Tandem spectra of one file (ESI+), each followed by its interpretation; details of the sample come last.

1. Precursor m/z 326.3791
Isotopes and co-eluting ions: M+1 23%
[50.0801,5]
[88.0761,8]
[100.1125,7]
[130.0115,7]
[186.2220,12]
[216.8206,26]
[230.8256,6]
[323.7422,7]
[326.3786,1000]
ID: Tentative composition C22H48N+. RT 329 s.

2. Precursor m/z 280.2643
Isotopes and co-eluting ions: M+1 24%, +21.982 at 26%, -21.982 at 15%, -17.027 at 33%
[69.0706,286] = C5H9+
[81.0705,499] = C6H9+
[83.0861,350] = C6H11+
[95.0861,551] = C7H11+
[97.1018,235] = C7H13+
[109.1019,396] = C8H13+
[123.1173,255] = C9H15+
[245.2269,683] = C18H29+
[263.2374,709] = C18H31O+
[280.2643,1000] = precursor
ID: Composition C18H34NO+; not identified further. Class: Fatty Acyls. Estimated probability 1.00. RT 307 s.

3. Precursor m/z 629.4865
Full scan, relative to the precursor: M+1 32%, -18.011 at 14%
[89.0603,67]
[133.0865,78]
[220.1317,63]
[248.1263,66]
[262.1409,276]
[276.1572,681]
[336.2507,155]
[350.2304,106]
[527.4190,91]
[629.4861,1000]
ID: Fragments with one fitting formula: 133.0865 C6H13O3+, 89.0603 C4H9O2+. RT 304 s.

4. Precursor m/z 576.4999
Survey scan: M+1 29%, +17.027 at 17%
[67.0548,423] = C5H7+
[81.0706,854] = C6H9+
[83.0860,406] = C6H11+
[95.0861,1000] = C7H11+
[109.1021,576] = C8H13+
[216.8157,472]
[245.2258,628]
[263.2365,638]
[279.2332,583] = C18H31O2+
[280.2632,464] = C18H34NO+
ID: Tentative composition C36H66NO4+. Estimated probability 0.56. RT 329 s.

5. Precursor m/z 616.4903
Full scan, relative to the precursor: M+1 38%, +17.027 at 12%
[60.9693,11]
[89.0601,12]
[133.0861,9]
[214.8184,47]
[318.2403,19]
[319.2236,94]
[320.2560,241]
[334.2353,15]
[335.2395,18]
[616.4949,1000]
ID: Fragments with one fitting formula: 89.0601 C4H9O2+. Tentative formulas, best first: C33H66N3O7+ (78% of fragment height). RT 330 s.

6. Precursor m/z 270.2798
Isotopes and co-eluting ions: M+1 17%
[57.0706,21] = C4H9+
[69.0704,6] = C5H9+
[71.0865,10] = C5H11+
[74.0606,10] = C3H8NO+
[83.0859,6] = C6H11+
[88.0762,52] = C4H10NO+
[102.0918,26] = C5H12NO+
[116.1071,7] = C6H14NO+
[270.2792,1000] = precursor
ID: [M+H]+ of C17H35NO; a weak lead is Heptadecanamide, CCCCCCCCCCCCCCCCC(N)=O or something close to it. Class: Fatty Acyls. Estimated probability 0.59. RT 313 s.
Ranked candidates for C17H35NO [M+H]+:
0.59 Heptadecanamide, CCCCCCCCCCCCCCCCC(N)=O
0.41 not listed

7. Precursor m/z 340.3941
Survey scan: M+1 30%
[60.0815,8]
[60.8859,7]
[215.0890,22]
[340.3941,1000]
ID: Tentative composition C23H50N+. This scan alone may not settle the call. RT 304 s.

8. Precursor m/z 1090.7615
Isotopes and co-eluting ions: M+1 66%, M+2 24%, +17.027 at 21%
[100.1125,625] = C6H14N+
[114.0918,440] = C6H12NO+
[142.0863,858] = C7H12NO2+
[156.1021,584] = C8H14NO2+
[199.1440,795] = C10H19N2O2+
[224.1643,1000]
[298.2122,359]
[323.2328,305]
[397.2798,292]
[425.3122,461]
ID: Ion C55H100N11O11+, likely [M+H]+ of C55H99N11O11; structure open. Estimated probability 0.78. RT 320 s.
Ranked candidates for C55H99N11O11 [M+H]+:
0.17 CCC1NC(=O)CN(C)C(=O)C(C(C)C)N(C)C(=O)C(CC(C)C)N(C)C(=O)C(CC(C)C)N(C)C(=O)C(C)NC(=O)C(C)NC(=O)C(CC(C)C)N(C)C(=O)C(C(C)C)NC(=O)C(CC(C)C)N(C)C(=O)CN(C)C1=O
0.83 not listed

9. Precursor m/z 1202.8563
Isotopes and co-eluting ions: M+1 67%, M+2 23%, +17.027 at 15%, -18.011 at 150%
[100.1124,629] = C6H14N+
[142.0863,563] = C7H12NO2+
[156.1020,535] = C8H14NO2+
[199.1441,771] = C10H19N2O2+
[210.1492,507] = C12H20NO2+
[224.1642,1000] = C11H20N4O+•
[298.2123,751]
[397.2796,413]
[425.3109,704]
[1202.8445,426] = precursor
ID: Ion C62H112N11O12+, likely [M+H]+ of C62H111N11O12; structure open. Class: Peptidomimetics. This scan alone may not settle the call. Estimated probability 0.93. RT 319 s.

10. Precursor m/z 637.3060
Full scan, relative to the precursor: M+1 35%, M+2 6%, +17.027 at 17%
[57.0706,106] = C4H9+
[83.0497,42] = C5H7O+
[147.1170,93] = C11H15+
[260.9933,30] = C5H11O8P2+
[337.0236,222] = C11H15O8P2+
[393.0864,306] = C15H23O8P2+
[469.1170,51]
[525.1819,115] = C25H35O8P2+
[581.2433,200] = C29H43O8P2+
[637.3054,1000] = precursor
ID: Tentatively CC(C)(C)c1ccc(OP2(=O)OCC3(CO2)COP(=O)(Oc2ccc(C(C)(C)C)cc2C(C)(C)C)OC3)c(C(C)(C)C)c1 (C33H50O8P2, [M+H]+). This scan alone may not settle the call. Estimated probability 0.60. RT 303 s.
Ranked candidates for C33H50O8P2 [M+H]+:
0.60 CC(C)(C)c1ccc(OP2(=O)OCC3(CO2)COP(=O)(Oc2ccc(C(C)(C)C)cc2C(C)(C)C)OC3)c(C(C)(C)C)c1
0.40 not listed

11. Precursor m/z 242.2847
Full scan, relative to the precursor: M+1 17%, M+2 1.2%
[142.1594,32] = C9H20N+
[184.2063,8] = C12H26N+
[186.2217,23] = C12H28N+
[214.8276,9]
[242.2845,1000] = precursor
ID: [M]+ of C16H36N; a weak lead is Tetrabutylammonium, CCCC[N+](CCCC)(CCCC)CCCC or something close to it. Class: Organonitrogen compounds. Estimated probability 0.60. RT 318 s.
Ranked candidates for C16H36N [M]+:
0.29 Tetrabutylammonium, CCCC[N+](CCCC)(CCCC)CCCC
0.71 not listed

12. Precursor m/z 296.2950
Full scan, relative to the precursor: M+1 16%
[57.0706,64] = C4H9+
[58.0658,34] = C3H8N+
[81.0705,48] = C6H9+
[83.0861,35] = C6H11+
[95.0863,42] = C7H11+
[97.1016,34] = C7H13+
[109.1015,37] = C8H13+
[135.1167,38] = C10H15+
[279.2323,74]
[296.2953,1000] = precursor
ID: Composition C19H38NO+; not identified further. Estimated probability 1.00. RT 304 s.

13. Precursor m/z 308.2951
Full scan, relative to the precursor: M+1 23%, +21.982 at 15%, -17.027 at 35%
[81.0704,281] = C6H9+
[83.0860,242] = C6H11+
[95.0860,395] = C7H11+
[97.1014,233] = C7H13+
[109.1013,271] = C8H13+
[123.1168,186] = C9H15+
[135.1166,167] = C10H15+
[273.2580,359] = C20H33+
[291.2673,587]
[308.2948,1000] = precursor
ID: Composition C20H38NO+; not identified further. Estimated probability 0.99. RT 309 s.

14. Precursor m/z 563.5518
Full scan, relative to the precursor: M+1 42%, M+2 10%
[69.0703,165] = C5H9+
[71.0862,185] = C5H11+
[83.0863,327] = C6H11+
[89.0604,397]
[97.1017,188] = C7H13+
[133.0862,249]
[215.7688,1000]
[265.2527,213] = C18H33O+
[282.2791,948] = C18H36NO+
[487.3131,172]
ID: Tentative composition C36H71N2O2+. Estimated probability 0.52. RT 308 s.

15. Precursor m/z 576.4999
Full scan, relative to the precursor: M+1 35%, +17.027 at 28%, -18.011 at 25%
[81.0705,636] = C6H9+
[95.0861,733] = C7H11+
[109.1020,674] = C8H13+
[123.1172,417] = C9H15+
[214.9247,1000]
[214.9497,380]
[245.2271,448] = C18H29+
[263.2375,604] = C18H31O+
[279.2315,350]
[280.2638,359] = C18H34NO+
ID: Tentative composition C36H66NO4+. Estimated probability 0.56. RT 318 s.

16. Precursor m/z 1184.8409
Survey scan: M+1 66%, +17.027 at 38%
[100.1124,567] = C6H14N+
[156.1017,561] = C8H14NO2+
[199.1441,754] = C10H19N2O2+
[210.1491,460] = C12H20NO2+
[214.7849,1000]
[224.1646,969] = C13H22NO2+
[298.2126,615]
[322.2119,738] = C13H24N9O+
[425.3121,707]
[675.4761,475]
ID: Composition C62H110N11O11+; not identified further. Estimated probability 0.92. RT 326 s.

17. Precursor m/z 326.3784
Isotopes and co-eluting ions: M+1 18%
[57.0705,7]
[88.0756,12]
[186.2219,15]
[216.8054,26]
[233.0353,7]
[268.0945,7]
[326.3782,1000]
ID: Composition C22H48N+; not identified further. RT 306 s.

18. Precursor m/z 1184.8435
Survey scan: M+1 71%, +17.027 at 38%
[100.1127,935] = C6H14N+
[156.1024,604] = C8H14NO2+
[199.1451,898] = C10H19N2O2+
[224.1645,1000] = C13H22NO2+
[251.1760,722] = C14H23N2O2+
[298.2122,681]
[322.2131,774] = C17H28N3O3+
[323.2335,540] = C18H31N2O3+
[425.3131,934]
[675.4863,628]
ID: [M+H]+ of C62H109N11O11; a weak lead is CC=CCC(C)C=C1C(=O)NC(CC)C(=O)N(C)CC(=O)N(C)C(CC(C)C)C(=O)NC(C(C)C)C(=O)N(C)C(CC(C)C)C(=O)NC(C)C(=O)NC(C)C(=O)N(C)C(CC(C)C)C(=O)N(C)C(CC(C)C)C(=O)N(C)C(C(C)C)C(=O)N1C or something close to it. Estimated probability 0.52. RT 314 s.
Ranked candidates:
0.21 CC=CCC(C)C=C1C(=O)NC(CC)C(=O)N(C)CC(=O)N(C)C(CC(C)C)C(=O)NC(C(C)C)C(=O)N(C)C(CC(C)C)C(=O)NC(C)C(=O)NC(C)C(=O)N(C)C(CC(C)C)C(=O)N(C)C(CC(C)C)C(=O)N(C)C(C(C)C)C(=O)N1C as [M+H]+
0.05 CC=CCC(C)C1CC(C)C2C(=O)N(C)C1C(=O)NC(CC)C(=O)N(C)CC(=O)N(C)C(CC(C)C)C(=O)NC(C(C)C)C(=O)N(C)C(CC(C)C)C(=O)NC(C)C(=O)NC(C)C(=O)N(C)C(CC(C)C)C(=O)N(C)C(CC(C)C)C(=O)N2C as [M+H]+
0.03 Isocyclosporin A, CC=CCC(C)C1OC(=O)C(C(C)C)N(C)C(=O)C(CC(C)C)N(C)C(=O)C(CC(C)C)N(C)C(=O)C(C)NC(=O)C(C)NC(=O)C(CC(C)C)N(C)C(=O)C(C(C)C)NC(=O)C(CC(C)C)N(C)C(=O)CN(C)C(=O)C(CC)NC(=O)C1NC as [M+H-H2O]+
0.71 not listed

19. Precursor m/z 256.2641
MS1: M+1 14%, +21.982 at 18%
[57.0706,16] = C4H9+
[71.0861,11] = C5H11+
[74.0605,9] = C3H8NO+
[88.0763,49] = C4H10NO+
[102.0919,35] = C5H12NO+
[116.1072,10] = C6H14NO+
[130.1232,6] = C7H16NO+
[216.1025,9]
[216.1281,17]
[256.2638,1000] = precursor
ID: Likely Palmitamide, CCCCCCCCCCCCCCCC(N)=O or a close isomer (C16H33NO, [M+H]+). Estimated probability 0.85. RT 299 s.
Ranked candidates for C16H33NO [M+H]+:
0.85 Palmitamide, CCCCCCCCCCCCCCCC(N)=O
0.15 not listed

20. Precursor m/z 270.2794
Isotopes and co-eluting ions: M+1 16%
[57.0705,22] = C4H9+
[71.0863,9] = C5H11+
[74.0608,7] = C3H8NO+
[88.0761,53] = C4H10NO+
[100.1127,11] = C6H14N+
[102.0917,17] = C5H12NO+
[116.1077,8] = C6H14NO+
[158.1538,8] = C9H20NO+
[169.9246,6]
[270.2797,1000] = precursor
ID: [M+H]+ of C17H35NO; a weak lead is Heptadecanamide, CCCCCCCCCCCCCCCCC(N)=O or something close to it. Estimated probability 0.56. RT 325 s.
Ranked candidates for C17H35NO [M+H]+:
0.56 Heptadecanamide, CCCCCCCCCCCCCCCCC(N)=O
0.44 not listed

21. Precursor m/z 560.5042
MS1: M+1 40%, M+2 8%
[67.0546,396] = C5H7+
[69.0706,463] = C5H9+
[81.0703,792] = C6H9+
[95.0860,922] = C7H11+
[97.1015,495] = C7H13+
[109.1017,638] = C8H13+
[133.1012,523] = C10H13+
[245.2256,862]
[263.2361,1000]
[280.2635,476] = C18H34NO+
ID: Composition C36H66NO3+; not identified further. Estimated probability 0.94. RT 300 s.

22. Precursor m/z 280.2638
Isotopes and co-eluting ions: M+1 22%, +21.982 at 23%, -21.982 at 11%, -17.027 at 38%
[67.0549,224] = C5H7+
[69.0706,262] = C5H9+
[81.0704,468] = C6H9+
[83.0862,306] = C6H11+
[95.0858,444] = C7H11+
[109.1015,327] = C8H13+
[123.1174,240] = C9H15+
[245.2263,576] = C18H29+
[263.2370,597] = C18H31O+
[280.2635,1000] = precursor
ID: Composition C18H34NO+; not identified further. Class: Fatty Acyls. Estimated probability 1.00. RT 319 s.

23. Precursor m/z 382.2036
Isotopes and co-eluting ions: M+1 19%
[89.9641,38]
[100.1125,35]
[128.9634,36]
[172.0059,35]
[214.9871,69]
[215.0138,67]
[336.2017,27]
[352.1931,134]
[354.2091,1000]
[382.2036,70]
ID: Losses from the precursor: CO to 354.2091, CH2O to 352.1931. RT 300 s.

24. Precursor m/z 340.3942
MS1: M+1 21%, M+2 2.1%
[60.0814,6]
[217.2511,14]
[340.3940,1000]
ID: Tentative composition C23H50N+. This scan alone may not settle the call. RT 316 s.

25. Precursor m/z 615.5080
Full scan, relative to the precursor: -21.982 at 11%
[57.0706,10] = C4H9+
[87.0450,6]
[89.0603,41]
[133.0865,19]
[144.0649,7]
[318.2393,29]
[320.2589,5]
[334.2352,155] = C18H33NNaO3+
[336.2511,9] = C18H35NNaO3+
[615.5081,1000] = precursor
ID: Tentative composition C36H68N2NaO4+. Estimated probability 0.65. RT 330 s.
Ranked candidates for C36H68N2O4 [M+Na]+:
0.16 CCCCCCCCC=CCCCCCCCC(=O)NOONC(=O)CCCCCCCC=CCCCCCCCC (in silico)
0.84 not listed

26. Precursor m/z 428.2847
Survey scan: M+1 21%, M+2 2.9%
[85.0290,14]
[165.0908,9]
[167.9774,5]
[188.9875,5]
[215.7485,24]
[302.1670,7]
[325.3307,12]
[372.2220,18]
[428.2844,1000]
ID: Losses from the precursor: C4H8 to 372.2220. Fragments with one fitting formula: 85.0290 C4H5O2+. RT 320 s.

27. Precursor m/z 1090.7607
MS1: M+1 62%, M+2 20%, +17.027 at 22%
[100.1125,664] = C6H14N+
[114.0916,562] = C6H12NO+
[128.1072,316] = C7H14NO+
[142.0863,944] = C7H12NO2+
[156.1021,601] = C8H14NO2+
[199.1444,786] = C10H19N2O2+
[224.1644,1000]
[298.2133,409] = C15H28N3O3+
[397.2817,337]
[425.3119,554]
ID: Ion C55H100N11O11+, likely [M+H]+ of C55H99N11O11; structure open. Estimated probability 0.78. RT 296 s.
Ranked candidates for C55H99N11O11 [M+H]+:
0.17 CCC1NC(=O)CN(C)C(=O)C(C(C)C)N(C)C(=O)C(CC(C)C)N(C)C(=O)C(CC(C)C)N(C)C(=O)C(C)NC(=O)C(C)NC(=O)C(CC(C)C)N(C)C(=O)C(C(C)C)NC(=O)C(CC(C)C)N(C)C(=O)CN(C)C1=O
0.83 not listed

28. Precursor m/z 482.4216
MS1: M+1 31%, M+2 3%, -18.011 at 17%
[57.0705,33]
[60.0815,139] = C3H10N+
[71.0860,33]
[85.0289,1000] = C4H5O2+
[89.0602,49]
[95.0861,32]
[133.0860,31]
[144.1019,38]
[441.2986,31]
[482.4207,810] = precursor
ID: Tentative composition C29H56NO4+. Estimated probability 0.65. RT 336 s.

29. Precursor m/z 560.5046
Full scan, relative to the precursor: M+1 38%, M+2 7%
[67.0549,372] = C5H7+
[81.0703,520] = C6H9+
[83.0862,437] = C6H11+
[95.0859,718] = C7H11+
[109.1019,417] = C8H13+
[123.1174,316] = C9H15+
[214.9918,1000]
[245.2264,590] = C18H29+
[263.2368,913] = C18H31O+
[501.2968,363]
ID: Composition C36H66NO3+; not identified further. Estimated probability 0.94. RT 312 s.

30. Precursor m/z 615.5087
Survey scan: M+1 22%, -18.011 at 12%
[57.0708,7] = C4H9+
[89.0604,29]
[133.0864,14]
[318.2413,48] = C18H33NNaO2+
[319.2436,7]
[320.2583,10]
[334.2356,147] = C18H33NNaO3+
[336.2519,17] = C18H35NNaO3+
[615.5079,1000] = precursor
ID: Tentative composition C36H68N2NaO4+. Estimated probability 0.65. RT 307 s.
Ranked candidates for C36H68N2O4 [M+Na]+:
0.16 CCCCCCCCC=CCCCCCCCC(=O)NOONC(=O)CCCCCCCC=CCCCCCCCC (in silico)
0.84 not listed

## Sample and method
Organism: Mus musculus
MS platform: Thermo Q Exactive HF-X Orbitrap
Preparation in this study: Flash-frozen liver crushed, extracted with water/methanol/MTBE with EquiSplash internal standard, reconstituted in IPA; RP C18 BEH LC, positive/negative switching, top 5 DDA on Q Exactive.
This injection: method: reversed phase C18 lipidomics, positive/negative switching; genotype: p53 K316P mutant; material: liver; strain: C57BL/6J; extract: water/methanol/MTBE liquid-liquid partition
Dataset: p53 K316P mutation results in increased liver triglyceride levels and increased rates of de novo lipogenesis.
